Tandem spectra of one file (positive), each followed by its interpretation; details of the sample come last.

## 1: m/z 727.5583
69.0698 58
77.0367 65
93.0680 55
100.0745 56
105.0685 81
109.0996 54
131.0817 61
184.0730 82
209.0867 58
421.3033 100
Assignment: Small ions: 69.0698 C5H9+. tR 8.0 min.

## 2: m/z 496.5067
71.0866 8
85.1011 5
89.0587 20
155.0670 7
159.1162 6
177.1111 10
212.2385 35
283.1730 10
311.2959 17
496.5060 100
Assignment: Tentative composition C32H66NO2+. A better scan would help confirm this. tR 8.0 min.

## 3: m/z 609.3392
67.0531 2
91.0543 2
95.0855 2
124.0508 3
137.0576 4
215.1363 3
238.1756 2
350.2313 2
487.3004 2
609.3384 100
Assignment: Tentative composition C34H50NaO8+. tR 8.0 min.

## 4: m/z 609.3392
55.0546 85 C4H7+
72.0548 69
73.0632 58
83.0856 75 C6H11+
85.1005 65 C6H13+
105.0706 56 C8H9+
111.0410 67 C4H8NaO2+
171.1160 100 C13H15+
269.2402 48
276.1985 55
Assignment: Tentative composition C34H50NaO8+. tR 8.0 min.

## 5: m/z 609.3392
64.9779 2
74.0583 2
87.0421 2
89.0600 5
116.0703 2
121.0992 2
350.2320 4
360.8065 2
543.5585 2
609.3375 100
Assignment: Tentative composition C34H50NaO8+. A better scan would help confirm this. tR 8.0 min.

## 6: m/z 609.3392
57.0688 100
69.0701 65 C5H9+
73.0278 49 C3H5O2+
89.0594 41
120.9657 46
123.0791 66
143.0821 64
147.1161 66 C11H15+
279.0622 68 C15H12NaO4+
289.2706 52
Assignment: Tentative composition C34H50NaO8+. A better scan would help confirm this. tR 8.0 min.

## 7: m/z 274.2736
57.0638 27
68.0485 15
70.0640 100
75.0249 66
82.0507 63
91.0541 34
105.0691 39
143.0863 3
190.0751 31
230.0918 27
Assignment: Composition C16H36NO2+; not identified further. A better scan would help confirm this. Some main peaks are unassigned, so the spectrum may be mixed. tR 8.0 min.

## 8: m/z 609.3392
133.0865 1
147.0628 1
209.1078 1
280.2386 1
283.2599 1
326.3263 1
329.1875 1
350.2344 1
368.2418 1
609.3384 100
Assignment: Tentative composition C34H50NaO8+. A better scan would help confirm this. tR 8.0 min.

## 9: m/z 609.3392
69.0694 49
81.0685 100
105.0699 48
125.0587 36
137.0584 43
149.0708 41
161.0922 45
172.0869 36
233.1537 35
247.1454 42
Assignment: Tentative composition C34H50NaO8+. A better scan would help confirm this. tR 8.0 min.

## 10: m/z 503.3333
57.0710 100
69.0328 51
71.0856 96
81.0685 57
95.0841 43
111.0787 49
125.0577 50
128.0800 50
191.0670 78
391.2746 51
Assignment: Tentative composition C28H48NaO6+. A better scan would help confirm this. tR 8.0 min.

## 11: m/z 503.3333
57.0691 72 C4H9+
67.0542 72 C5H7+
69.0683 70
89.0581 53
95.0841 44
119.0851 52 C9H11+
143.0872 100
161.1319 35 C12H17+
186.1250 35
294.2213 53
Assignment: Tentative composition C28H48NaO6+. A better scan would help confirm this. tR 8.0 min.

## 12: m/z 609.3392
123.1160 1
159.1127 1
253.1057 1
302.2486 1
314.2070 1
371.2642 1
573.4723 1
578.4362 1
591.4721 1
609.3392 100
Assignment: Tentative composition C34H50NaO8+. A better scan would help confirm this. tR 8.0 min.

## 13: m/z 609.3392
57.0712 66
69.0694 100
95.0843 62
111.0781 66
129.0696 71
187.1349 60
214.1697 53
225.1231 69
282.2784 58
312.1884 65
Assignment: Tentative composition C34H50NaO8+. A better scan would help confirm this. tR 8.0 min.

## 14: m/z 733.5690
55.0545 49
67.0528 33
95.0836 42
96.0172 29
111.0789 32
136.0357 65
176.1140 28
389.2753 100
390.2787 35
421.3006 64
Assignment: Small ions: 55.0545 C4H7+. tR 8.1 min.

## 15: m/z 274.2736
55.0189 100
57.0694 44 C4H9+
58.0654 64 C3H8N+
70.0648 17 C4H8N+
79.0540 89 C6H7+
88.0754 57 C4H10NO+
96.0788 13
199.1057 2
203.0848 56
Assignment: Composition C16H36NO2+; not identified further. tR 8.1 min.
Structure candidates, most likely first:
- Palmitic acid, CCCCCCCCCCCCCCCC(=O)O as [M+NH4]+ (30%)
- Lauryldiethanolamine, CCCCCCCCCCCCN(CCO)CCO as [M+H]+ (7%)
- 9,13-dimethyltetradecanoic acid, CC(C)CCCC(C)CCCCCCCC(=O)O as [M+NH4]+ (7%)
- not listed (56%)

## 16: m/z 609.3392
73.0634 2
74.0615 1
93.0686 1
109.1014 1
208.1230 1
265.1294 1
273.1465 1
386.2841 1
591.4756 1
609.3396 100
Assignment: Tentative composition C34H50NaO8+. A better scan would help confirm this. tR 8.1 min.

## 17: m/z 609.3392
60.0553 1
81.0690 1 C6H9+
89.0595 1
134.0872 1
173.0953 1 C12H13O+
203.1404 1 C12H20NaO+
300.2315 1
315.1953 1 C20H27O3+
373.1950 1
609.3392 100 precursor
Assignment: Tentative composition C34H50NaO8+. A better scan would help confirm this. tR 8.1 min.

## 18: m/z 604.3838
87.0439 20 C4H7O2+
121.0648 6 C8H9O+
177.1270 23 C12H17O+
207.1009 63 C12H15O3+
208.1045 16
263.1638 100 C16H23O3+
264.1673 18
475.2321 11 C26H35O8+
476.2348 3
604.3889 8 precursor
Assignment: [M+NH4]+ of C34H50O8, probably Cc1cc(CCC(=O)OCCOCCOCCOC(=O)CCc2cc(C)c(O)c(C(C)(C)C)c2)cc(C(C)(C)C)c1O. Likely class: Benzene and substituted derivatives. tR 8.1 min.
Structure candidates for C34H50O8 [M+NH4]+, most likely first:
- Cc1cc(CCC(=O)OCCOCCOCCOC(=O)CCc2cc(C)c(O)c(C(C)(C)C)c2)cc(C(C)(C)C)c1O (74%)
- Cc1cc(O)c(C(C)(C)C)cc1CCC(=O)OCCOCCOCCOC(=O)CCc1cc(C(C)(C)C)c(O)cc1C (5%)
- not listed (21%)

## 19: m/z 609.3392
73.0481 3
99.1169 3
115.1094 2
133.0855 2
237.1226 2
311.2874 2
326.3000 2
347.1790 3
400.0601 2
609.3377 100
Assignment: Tentative composition C34H50NaO8+. A better scan would help confirm this. tR 8.1 min.

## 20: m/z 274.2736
55.0547 53 C4H7+
57.0697 100 C4H9+
70.0650 73 C4H8N+
71.0662 20
71.0845 36 C5H11+
88.0769 39
91.0547 25
101.9009 33
107.0616 22
243.0883 18
Assignment: Ion C16H36NO2+, likely [M+H]+ of C16H35NO2; structure open. A better scan would help confirm this. tR 8.1 min.
Structure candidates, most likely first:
- Lauryldiethanolamine, CCCCCCCCCCCCN(CCO)CCO as [M+H]+ (26%)
- Palmitic acid, CCCCCCCCCCCCCCCC(=O)O as [M+NH4]+ (6%)
- not listed (68%)

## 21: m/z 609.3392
59.0494 3 C3H7O+
67.0534 2 C5H7+
91.0623 2
129.0839 3
177.1257 2 C10H18NaO+
248.1413 2 C15H20O3+•
255.1462 2
259.1281 2
337.1943 2
609.3391 100 precursor
Assignment: Tentative composition C34H50NaO8+. A better scan would help confirm this. tR 8.2 min.

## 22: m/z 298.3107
56.0495 26 C3H6N+
57.0702 100 C4H9+
58.0663 11
71.0498 11 C4H7O+
71.0863 11 C5H11+
72.0905 15
74.0611 31
142.0784 5
194.0865 11
207.0842 5
Assignment: Ion C19H40NO+, likely [M+H]+ of C19H39NO; structure open. A better scan would help confirm this. tR 8.2 min.

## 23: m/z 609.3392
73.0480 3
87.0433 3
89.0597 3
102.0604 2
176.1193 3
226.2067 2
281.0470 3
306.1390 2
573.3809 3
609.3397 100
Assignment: Tentative composition C34H50NaO8+. A better scan would help confirm this. tR 8.2 min.

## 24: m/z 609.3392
55.0549 79 C4H7+
84.0877 62
111.1145 63
123.0805 83 C8H11O+
125.0602 92 C7H9O2+
128.1418 100
133.0642 56 C9H9O+
142.0745 84
162.1262 94
297.1691 49 C16H25O5+
Assignment: Tentative composition C34H50NaO8+. A better scan would help confirm this. tR 8.2 min.

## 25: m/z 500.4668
55.0546 100 C4H7+
56.0496 31 C3H6N+
57.0698 40 C4H9+
67.0534 19 C5H7+
69.0692 38 C5H9+
71.0846 20 C5H11+
74.0596 59 C3H8NO+
79.0541 14 C6H7+
81.0704 13 C6H9+
83.0852 33 C6H11+
Assignment: Ion C30H62NO4+, likely [M+H]+ of C30H61NO4; structure open. A better scan would help confirm this. tR 8.2 min.

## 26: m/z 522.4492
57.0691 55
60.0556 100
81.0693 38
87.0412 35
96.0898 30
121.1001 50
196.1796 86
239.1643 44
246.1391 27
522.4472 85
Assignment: Composition C30H61NNaO4+; not identified further. This ion alone may not settle the call. tR 8.2 min.

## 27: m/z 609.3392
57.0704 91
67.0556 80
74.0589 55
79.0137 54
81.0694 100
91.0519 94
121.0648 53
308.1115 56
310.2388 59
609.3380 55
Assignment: Tentative composition C34H50NaO8+. A better scan would help confirm this. tR 8.3 min.

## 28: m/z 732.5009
56.0496 2 C3H6N+
95.0089 2
100.1118 2 C6H14N+
149.1305 1
163.1114 1 C11H15O+
185.0394 3
201.1108 1
320.2510 3 C24H32+•
493.7687 1
732.4999 100 precursor
Assignment: Likely the lipid HexCer 34:4;O3 (C40H71NO9, [M+Na]+). This ion alone may not settle the call. tR 8.3 min.

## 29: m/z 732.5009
89.0591 4
93.0699 3 C7H9+
133.1003 3 C10H13+
141.0156 3 C4H6NaO4+
320.2560 5 C18H35NNaO2+
380.2384 3
421.3030 10
478.2721 4
498.3048 3
732.5015 100 precursor
Assignment: Likely the lipid HexCer 34:4;O3 (C40H71NO9, [M+Na]+). This ion alone may not settle the call. tR 8.3 min.

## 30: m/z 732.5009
55.0546 60 C4H7+
69.0700 76 C5H9+
95.0847 100 C7H11+
100.1118 50 C6H14N+
112.0485 84
158.0500 50
185.0410 89 C6H10NaO5+
321.2508 55
389.2748 66
390.2901 53
Assignment: A weak lead: HexCer 34:4;O3, C40H71NO9, [M+Na]+. This ion alone may not settle the call. tR 8.3 min.

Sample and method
Species: Tunicata
Acquired on: 6545 Q-TOF LC/MS
Preparation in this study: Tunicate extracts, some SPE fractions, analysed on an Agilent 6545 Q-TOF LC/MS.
Method: Agilent 6545 Q-TOF LC/MS
Material: tunicate
Title: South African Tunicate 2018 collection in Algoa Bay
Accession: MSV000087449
